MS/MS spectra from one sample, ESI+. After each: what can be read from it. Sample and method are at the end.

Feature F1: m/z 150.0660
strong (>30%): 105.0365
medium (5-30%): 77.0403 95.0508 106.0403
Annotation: Likely formula C7H7N3O ([M+H]+, ion C7H8N3O+). Some main peaks are unassigned, so the spectrum may be mixed. tR 3.7 min.

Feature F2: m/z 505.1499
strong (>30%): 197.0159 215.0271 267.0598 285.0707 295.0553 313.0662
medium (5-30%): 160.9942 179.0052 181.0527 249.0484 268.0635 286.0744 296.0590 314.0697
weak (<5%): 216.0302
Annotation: Reads as iron adduct ion (FeC17H34N2O10Na+). tR 3.7 min.

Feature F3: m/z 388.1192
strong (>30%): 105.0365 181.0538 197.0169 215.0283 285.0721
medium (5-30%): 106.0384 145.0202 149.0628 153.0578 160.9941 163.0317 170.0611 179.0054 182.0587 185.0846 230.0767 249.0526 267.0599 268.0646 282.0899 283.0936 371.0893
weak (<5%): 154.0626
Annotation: Ranked ion formulas (unconfirmed): C15H22N3O7S+ 0.38. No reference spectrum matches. tR 3.7 min.

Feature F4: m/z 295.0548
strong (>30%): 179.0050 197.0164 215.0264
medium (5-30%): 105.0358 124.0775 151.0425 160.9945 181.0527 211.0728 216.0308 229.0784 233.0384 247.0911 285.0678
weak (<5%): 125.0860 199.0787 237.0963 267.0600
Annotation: Small ions: 124.0775 C7H10NO+. Ranked ion formulas (unconfirmed): C16H11N2O2S+ 0.25. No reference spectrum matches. tR 3.8 min.

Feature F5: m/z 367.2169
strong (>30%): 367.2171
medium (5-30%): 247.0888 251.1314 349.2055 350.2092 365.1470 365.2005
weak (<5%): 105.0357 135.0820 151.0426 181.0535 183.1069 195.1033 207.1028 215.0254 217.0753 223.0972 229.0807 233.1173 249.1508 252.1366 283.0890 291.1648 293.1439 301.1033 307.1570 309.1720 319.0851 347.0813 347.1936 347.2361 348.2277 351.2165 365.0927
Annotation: Neutral losses: H2O to 349.2055. Ranked ion formulas (unconfirmed): C17H35O6S+ 0.11. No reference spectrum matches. tR 3.8 min.

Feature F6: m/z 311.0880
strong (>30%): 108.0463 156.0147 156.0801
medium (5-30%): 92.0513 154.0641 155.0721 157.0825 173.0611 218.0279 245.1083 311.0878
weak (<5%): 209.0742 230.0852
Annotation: Ranked ion formulas (unconfirmed): C14H19N2O2S2+ 0.19. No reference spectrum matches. tR 3.8 min.

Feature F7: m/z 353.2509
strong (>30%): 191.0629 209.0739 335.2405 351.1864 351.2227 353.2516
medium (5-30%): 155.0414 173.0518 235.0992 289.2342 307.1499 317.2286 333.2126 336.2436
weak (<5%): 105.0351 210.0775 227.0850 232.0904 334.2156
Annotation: Neutral losses: H2O to 335.2405, 2 H2O to 317.2286. No formula scored well. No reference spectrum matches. tR 3.8 min.

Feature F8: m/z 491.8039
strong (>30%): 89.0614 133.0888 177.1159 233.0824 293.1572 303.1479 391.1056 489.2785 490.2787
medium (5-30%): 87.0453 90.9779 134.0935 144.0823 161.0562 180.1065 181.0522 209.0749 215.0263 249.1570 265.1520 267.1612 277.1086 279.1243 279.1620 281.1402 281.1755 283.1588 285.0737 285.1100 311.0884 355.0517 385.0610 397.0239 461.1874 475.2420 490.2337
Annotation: Small ions: 89.0614 C4H9O2+, 87.0453 C4H7O2+. No formula scored well. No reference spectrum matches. tR 3.9 min.

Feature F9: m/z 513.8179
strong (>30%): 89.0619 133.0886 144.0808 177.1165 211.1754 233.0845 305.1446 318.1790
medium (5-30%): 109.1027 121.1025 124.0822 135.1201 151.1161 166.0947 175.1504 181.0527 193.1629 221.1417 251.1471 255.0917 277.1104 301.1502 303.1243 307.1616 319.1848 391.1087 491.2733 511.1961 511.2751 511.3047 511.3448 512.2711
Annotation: Small ions: 121.1025 C9H13+, 109.1027 C8H13+. No formula scored well. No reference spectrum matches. tR 3.9 min.

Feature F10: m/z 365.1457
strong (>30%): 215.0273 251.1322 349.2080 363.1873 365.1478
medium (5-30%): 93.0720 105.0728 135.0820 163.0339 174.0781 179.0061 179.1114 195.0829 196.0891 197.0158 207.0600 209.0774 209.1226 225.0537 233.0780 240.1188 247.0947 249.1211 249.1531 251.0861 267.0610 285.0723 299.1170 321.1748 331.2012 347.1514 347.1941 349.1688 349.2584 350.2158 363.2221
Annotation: Ion formula probably C19H22N2NaO4+. This ion alone may not settle the call. tR 3.9 min.

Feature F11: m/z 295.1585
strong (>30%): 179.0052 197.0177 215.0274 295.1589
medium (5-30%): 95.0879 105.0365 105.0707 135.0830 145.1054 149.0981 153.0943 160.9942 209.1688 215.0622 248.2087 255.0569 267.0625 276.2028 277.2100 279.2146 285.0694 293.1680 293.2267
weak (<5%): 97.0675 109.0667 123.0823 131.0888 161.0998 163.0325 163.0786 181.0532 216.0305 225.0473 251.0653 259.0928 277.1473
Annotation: Small ions: 123.0823 C8H11O+, 109.0667 C7H9O+. No formula scored well. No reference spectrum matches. tR 3.9 min.

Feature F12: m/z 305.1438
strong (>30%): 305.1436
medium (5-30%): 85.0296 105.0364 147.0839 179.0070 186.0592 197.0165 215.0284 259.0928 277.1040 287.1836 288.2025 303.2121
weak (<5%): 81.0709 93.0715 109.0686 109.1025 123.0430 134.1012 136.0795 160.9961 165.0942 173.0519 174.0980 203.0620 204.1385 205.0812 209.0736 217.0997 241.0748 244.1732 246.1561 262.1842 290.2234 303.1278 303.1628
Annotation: Ion formula probably C14H22N2NaO4+. This ion alone may not settle the call. tR 3.9 min.

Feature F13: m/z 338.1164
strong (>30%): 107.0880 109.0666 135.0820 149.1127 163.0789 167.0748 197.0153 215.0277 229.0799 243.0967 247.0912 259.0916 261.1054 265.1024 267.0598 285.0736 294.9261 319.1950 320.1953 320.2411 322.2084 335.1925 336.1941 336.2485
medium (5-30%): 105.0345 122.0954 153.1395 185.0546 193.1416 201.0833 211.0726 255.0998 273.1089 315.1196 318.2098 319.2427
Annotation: Small ions: 153.1395 C9H17N2+, 109.0666 C7H9O+. No formula scored well. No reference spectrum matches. tR 4.0 min.

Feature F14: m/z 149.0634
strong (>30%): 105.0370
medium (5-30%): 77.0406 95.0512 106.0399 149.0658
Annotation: Ranked ion formulas (unconfirmed): C6H13O2S+ 0.44. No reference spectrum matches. tR 4.0 min.

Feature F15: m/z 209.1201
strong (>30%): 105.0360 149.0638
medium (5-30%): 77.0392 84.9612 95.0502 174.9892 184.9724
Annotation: Ion formula probably C12H17O3+. This scan alone may not settle the call. Some main peaks are unassigned, so the spectrum may be mixed. tR 4.0 min.

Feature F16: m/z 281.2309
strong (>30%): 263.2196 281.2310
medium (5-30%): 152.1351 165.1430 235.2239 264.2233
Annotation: Neutral losses: H2O to 263.2196, CH2O2 to 235.2239. No formula scored well. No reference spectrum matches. tR 4.1 min.

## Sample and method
Organism: Homo sapiens
Acquired on: impact
Preparation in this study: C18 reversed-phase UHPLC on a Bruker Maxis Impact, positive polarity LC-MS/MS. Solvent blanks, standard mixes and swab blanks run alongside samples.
Material: Urine
Method: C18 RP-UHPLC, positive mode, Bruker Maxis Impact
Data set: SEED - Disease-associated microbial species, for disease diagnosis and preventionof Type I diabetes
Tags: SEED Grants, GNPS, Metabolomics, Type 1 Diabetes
